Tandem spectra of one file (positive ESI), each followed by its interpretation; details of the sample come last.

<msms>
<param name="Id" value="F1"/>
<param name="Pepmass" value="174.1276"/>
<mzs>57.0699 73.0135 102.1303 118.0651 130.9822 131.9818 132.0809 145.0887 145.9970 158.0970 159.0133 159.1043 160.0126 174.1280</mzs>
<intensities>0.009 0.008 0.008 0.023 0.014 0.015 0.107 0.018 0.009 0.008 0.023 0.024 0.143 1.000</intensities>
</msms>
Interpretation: Tentatively 2,2,4-Trimethyl-1,2-dihydroquinoline, CC1=CC(C)(C)Nc2ccccc21 (C12H15N, [M+H]+). Eluted at 19.7 min.

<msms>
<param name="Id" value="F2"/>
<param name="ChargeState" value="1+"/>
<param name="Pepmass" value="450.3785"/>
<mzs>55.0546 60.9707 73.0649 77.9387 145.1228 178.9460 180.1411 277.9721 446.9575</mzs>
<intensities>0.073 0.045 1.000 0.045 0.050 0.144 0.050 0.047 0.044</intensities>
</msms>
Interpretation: Best ion formula, uncertain: C24H52NO6+. Eluted at 19.7 min.
Chance of each structure: 0.13 1,6,11,16,21,26-hexaoxacyclotriacontane, C1CCOCCCCOCCCCOCCCCOCCCCOCCCCOC1 as [M+NH4]+; 0.10 4-[4-[bis[4-(4-hydroxybutoxy)butyl]amino]butoxy]butan-1-ol, OCCCCOCCCCN(CCCCOCCCCO)CCCCOCCCCO as [M+H]+; 0.77 other
Assigned peaks: 145.1228 C8H17O2+; 73.0649 C4H9O+; 55.0546 C4H7+

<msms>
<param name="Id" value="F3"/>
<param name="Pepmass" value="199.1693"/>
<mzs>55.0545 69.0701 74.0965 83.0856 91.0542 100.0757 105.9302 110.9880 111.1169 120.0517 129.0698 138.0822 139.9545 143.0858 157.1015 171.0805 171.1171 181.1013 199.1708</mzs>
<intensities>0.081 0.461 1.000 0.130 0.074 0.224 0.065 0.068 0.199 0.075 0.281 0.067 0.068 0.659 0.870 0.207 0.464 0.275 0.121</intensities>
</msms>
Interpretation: Best ion formula, uncertain: C12H23O2+. Eluted at 19.7 min.

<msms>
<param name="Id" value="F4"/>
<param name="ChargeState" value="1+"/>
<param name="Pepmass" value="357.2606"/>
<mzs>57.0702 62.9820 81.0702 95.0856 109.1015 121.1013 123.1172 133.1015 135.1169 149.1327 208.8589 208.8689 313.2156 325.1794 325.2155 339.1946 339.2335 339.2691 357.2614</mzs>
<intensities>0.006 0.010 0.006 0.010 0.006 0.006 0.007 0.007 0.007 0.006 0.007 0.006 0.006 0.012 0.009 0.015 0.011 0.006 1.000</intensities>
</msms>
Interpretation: Composition C18H38NaO5+; not identified further. This ion alone may not settle the call. Eluted at 19.7 min.

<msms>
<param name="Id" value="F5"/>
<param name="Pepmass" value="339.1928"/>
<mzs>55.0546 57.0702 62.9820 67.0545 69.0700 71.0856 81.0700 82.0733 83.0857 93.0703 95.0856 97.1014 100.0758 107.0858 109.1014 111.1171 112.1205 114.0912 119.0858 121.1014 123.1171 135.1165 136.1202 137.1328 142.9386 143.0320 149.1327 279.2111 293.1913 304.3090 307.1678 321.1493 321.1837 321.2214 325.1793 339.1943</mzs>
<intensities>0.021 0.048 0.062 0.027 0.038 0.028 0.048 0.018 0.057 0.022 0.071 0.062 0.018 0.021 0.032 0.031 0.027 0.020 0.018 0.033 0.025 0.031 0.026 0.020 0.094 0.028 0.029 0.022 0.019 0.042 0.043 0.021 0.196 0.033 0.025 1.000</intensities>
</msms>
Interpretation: Likely formula C20H28O3 ([M+Na]+, ion C20H28NaO3+). Eluted at 19.8 min.
Chance of each structure for C20H28O3 [M+Na]+: 0.17 CC(C)(O)c1ccc2c(c1)CCC1C(C)(C(=O)O)CCCC21C; 0.12 Pisiferic acid, CC(C)c1cc2c(cc1O)C1(C(=O)O)CCCC(C)(C)C1CC2; 0.71 other
Assigned peaks: 339.1943 precursor; 325.1793 C19H26NaO3+; 321.1837 C20H26NaO2+; 307.1678 C19H24NaO2+; 149.1327 C11H17+; 137.1328 C10H17+; 135.1165 C10H15+; 123.1171 C9H15+; 121.1014 C9H13+; 119.0858 C9H11+; 111.1171 C8H15+; 109.1014 C8H13+; 107.0858 C8H11+; 97.1014 C7H13+; 95.0856 C7H11+; 93.0703 C7H9+; 83.0857 C6H11+; 81.0700 C6H9+; 71.0856 C5H11+; 69.0700 C5H9+; 67.0545 C5H7+; 57.0702 C4H9+; 55.0546 C4H7+

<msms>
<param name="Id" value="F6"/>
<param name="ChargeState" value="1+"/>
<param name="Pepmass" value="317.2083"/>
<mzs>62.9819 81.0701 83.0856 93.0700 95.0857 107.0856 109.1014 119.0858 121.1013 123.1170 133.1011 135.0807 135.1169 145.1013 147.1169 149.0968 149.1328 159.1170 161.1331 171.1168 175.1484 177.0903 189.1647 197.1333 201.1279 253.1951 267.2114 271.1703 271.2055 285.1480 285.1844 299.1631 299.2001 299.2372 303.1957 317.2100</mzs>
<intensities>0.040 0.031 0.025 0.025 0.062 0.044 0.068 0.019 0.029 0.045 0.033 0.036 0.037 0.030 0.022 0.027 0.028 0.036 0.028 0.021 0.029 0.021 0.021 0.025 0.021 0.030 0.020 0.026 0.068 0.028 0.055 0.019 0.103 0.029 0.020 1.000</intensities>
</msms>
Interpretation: Best ion formula, uncertain: C18H30NaO3+. Eluted at 19.8 min.
Assigned peaks: 317.2100 precursor; 197.1333 C15H17+; 189.1647 C14H21+; 175.1484 C13H19+; 171.1168 C13H15+; 161.1331 C12H17+; 159.1170 C12H15+; 149.1328 C11H17+; 149.0968 C10H13O+; 147.1169 C11H15+; 145.1013 C11H13+; 135.1169 C10H15+; 135.0807 C9H11O+; 133.1011 C10H13+; 123.1170 C9H15+; 121.1013 C9H13+; 119.0858 C9H11+; 109.1014 C8H13+; 107.0856 C8H11+; 95.0857 C7H11+; 93.0700 C7H9+; 83.0856 C6H11+; 81.0701 C6H9+

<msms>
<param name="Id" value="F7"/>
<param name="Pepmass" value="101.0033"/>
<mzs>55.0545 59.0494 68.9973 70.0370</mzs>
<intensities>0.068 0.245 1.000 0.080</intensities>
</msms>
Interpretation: Composition C2H6NaOS+; not identified further. This ion alone may not settle the call. Eluted at 19.8 min.

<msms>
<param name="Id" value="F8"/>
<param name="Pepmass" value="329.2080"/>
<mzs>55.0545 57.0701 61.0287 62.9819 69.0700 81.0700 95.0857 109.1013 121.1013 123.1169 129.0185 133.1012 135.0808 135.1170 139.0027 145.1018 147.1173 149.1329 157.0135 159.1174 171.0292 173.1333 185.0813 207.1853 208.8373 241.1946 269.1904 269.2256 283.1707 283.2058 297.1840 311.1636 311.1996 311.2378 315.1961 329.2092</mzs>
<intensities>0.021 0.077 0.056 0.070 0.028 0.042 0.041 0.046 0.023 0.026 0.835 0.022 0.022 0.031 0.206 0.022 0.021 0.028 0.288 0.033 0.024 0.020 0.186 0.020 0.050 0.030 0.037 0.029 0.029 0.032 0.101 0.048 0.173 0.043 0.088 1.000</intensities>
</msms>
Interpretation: Best ion formula, uncertain: C19H30NaO3+. Possibly formed in the source. Eluted at 19.8 min.

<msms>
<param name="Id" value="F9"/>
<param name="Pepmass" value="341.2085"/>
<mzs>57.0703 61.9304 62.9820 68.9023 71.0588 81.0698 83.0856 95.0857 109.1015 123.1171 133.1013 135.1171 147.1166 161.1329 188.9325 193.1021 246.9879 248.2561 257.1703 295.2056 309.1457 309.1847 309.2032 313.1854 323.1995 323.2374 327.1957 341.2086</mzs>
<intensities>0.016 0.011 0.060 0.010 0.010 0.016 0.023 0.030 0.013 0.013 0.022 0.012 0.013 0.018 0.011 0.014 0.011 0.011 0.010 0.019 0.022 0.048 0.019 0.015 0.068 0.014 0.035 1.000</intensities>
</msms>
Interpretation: Likely formula C20H30O3 ([M+Na]+, ion C20H30NaO3+). Eluted at 19.8 min.

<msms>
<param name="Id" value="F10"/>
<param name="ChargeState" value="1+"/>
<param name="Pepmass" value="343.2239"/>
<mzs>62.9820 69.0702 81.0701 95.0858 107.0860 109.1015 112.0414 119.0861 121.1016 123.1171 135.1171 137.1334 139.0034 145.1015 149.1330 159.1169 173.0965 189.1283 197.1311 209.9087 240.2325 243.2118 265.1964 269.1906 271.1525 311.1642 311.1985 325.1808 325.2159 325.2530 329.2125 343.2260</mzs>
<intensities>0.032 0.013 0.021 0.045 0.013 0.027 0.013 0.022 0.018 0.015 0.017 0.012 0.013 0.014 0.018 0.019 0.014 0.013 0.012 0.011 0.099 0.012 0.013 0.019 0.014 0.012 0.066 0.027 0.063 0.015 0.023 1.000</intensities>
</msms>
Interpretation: Best ion formula, uncertain: C20H32NaO3+. Eluted at 19.8 min.
Assigned peaks: 343.2260 precursor; 325.2159 C20H30NaO2+; 311.1985 C19H28NaO2+; 269.1906 C19H25O+; 265.1964 C20H25+; 243.2118 C18H27+; 189.1283 C13H17O+; 173.0965 C12H13O+; 159.1169 C12H15+; 149.1330 C11H17+; 145.1015 C11H13+; 137.1334 C10H17+; 135.1171 C10H15+; 123.1171 C9H15+; 121.1016 C9H13+; 119.0861 C9H11+; 109.1015 C8H13+; 107.0860 C8H11+; 95.0858 C7H11+; 81.0701 C6H9+; 69.0702 C5H9+

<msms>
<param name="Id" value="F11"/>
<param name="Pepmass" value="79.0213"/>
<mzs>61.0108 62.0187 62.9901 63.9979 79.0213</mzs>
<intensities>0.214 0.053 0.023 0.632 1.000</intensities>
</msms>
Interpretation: [M+H]+ of C2H6OS: Dimethyl sulfoxide, C[S+](C)[O-]. Eluted at 19.8 min.
Chance of each structure for C2H6OS [M+H]+: 0.90 Dimethyl sulfoxide, C[S+](C)[O-]; 0.10 other
Assigned peaks: 79.0213 precursor; 61.0108 C2H5S+

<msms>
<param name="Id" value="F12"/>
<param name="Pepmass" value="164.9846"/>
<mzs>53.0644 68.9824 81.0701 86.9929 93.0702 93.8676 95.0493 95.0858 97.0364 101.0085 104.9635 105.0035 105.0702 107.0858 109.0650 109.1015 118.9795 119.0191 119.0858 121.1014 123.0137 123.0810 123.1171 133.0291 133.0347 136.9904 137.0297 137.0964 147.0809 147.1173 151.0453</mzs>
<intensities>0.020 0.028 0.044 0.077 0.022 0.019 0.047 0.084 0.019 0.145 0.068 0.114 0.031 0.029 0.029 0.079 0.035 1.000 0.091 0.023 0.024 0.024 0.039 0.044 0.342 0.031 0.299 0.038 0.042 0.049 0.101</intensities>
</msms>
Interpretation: Unassigned. Eluted at 19.8 min.

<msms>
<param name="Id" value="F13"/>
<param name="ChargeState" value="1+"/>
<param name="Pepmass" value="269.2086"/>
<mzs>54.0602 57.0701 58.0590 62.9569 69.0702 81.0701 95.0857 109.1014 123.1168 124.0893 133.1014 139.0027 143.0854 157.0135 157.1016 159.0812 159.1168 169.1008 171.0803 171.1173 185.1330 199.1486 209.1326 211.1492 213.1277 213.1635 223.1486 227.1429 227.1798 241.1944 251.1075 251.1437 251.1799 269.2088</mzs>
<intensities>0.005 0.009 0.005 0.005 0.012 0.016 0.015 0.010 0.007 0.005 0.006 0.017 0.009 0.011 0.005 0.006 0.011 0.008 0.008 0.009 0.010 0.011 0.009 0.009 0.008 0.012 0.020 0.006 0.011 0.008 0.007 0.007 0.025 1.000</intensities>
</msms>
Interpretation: Composition C14H30NaO3+; not identified further. This ion alone may not settle the call. Eluted at 19.8 min.

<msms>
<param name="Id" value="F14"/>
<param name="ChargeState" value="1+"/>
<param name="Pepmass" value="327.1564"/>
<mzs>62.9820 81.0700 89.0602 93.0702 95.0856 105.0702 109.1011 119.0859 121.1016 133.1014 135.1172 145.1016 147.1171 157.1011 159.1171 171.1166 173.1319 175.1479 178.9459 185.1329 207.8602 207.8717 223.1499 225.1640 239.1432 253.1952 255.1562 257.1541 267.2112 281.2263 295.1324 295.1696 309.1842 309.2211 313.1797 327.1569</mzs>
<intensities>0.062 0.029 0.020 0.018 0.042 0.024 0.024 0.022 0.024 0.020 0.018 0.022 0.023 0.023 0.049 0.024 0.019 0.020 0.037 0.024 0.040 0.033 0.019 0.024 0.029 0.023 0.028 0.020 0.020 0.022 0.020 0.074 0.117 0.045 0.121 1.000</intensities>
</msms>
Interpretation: Likely formula C18H24O4 ([M+Na]+, ion C18H24NaO4+). Eluted at 19.9 min.

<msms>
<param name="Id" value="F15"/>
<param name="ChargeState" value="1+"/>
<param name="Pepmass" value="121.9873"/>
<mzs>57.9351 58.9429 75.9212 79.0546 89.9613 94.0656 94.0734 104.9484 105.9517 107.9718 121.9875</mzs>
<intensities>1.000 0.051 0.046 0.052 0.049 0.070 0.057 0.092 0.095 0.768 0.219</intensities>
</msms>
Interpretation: Likely inorganic or metal-containing ion. Eluted at 19.9 min.

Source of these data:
MS platform: Q Exactive HF
Preparation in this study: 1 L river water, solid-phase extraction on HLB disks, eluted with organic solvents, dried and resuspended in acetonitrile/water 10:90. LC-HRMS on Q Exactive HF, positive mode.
Method: LC-HRMS Q Exactive HF, positive mode
Extract: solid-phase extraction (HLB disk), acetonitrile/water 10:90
Setting: river, Luxembourg monitoring
Material: river surface water
Study: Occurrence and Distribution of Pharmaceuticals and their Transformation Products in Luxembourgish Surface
